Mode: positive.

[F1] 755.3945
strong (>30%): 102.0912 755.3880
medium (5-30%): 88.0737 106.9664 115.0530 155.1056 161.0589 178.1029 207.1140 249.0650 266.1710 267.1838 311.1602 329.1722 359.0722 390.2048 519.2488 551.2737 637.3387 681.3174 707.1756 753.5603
Fragments with one fitting formula: 88.0737 C4H10NO+. Formula: undetermined. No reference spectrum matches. Retention time: 485 s.

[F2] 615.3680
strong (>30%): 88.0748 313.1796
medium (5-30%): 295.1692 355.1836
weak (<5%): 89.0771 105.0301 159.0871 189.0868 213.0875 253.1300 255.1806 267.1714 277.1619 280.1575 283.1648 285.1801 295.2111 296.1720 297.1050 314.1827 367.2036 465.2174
Fragments with one fitting formula: 88.0748 C4H10NO+. Formula: undetermined. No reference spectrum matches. Retention time: 495 s.

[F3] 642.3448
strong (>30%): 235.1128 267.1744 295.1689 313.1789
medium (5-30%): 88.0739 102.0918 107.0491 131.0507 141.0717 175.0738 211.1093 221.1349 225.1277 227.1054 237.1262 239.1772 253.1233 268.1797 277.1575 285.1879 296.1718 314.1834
Likely formula C39H44O7 ([M+NH4]+, ion C39H48NO7+). Retention time: 498 s.
Peak formulas, by exact mass: 107.0491 C7H7O+ | 131.0507 C9H7O+ | 175.0738 C11H11O2+ | 211.1093 C15H15O+ | 225.1277 C16H17O+ | 227.1054 C15H15O2+ | 235.1128 C17H15O+ | 237.1262 C17H17O+ | 239.1772 C18H23+ | 253.1233 C17H17O2+ | 267.1744 C19H23O+ | 277.1575 C20H21O+ | 313.1789 C20H25O3+

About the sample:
Source: Euphorbia abdelkuri
Instrument: Maxis II q-TOF
Preparation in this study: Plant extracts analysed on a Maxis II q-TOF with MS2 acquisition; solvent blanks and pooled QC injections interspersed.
Study: Various plant parts
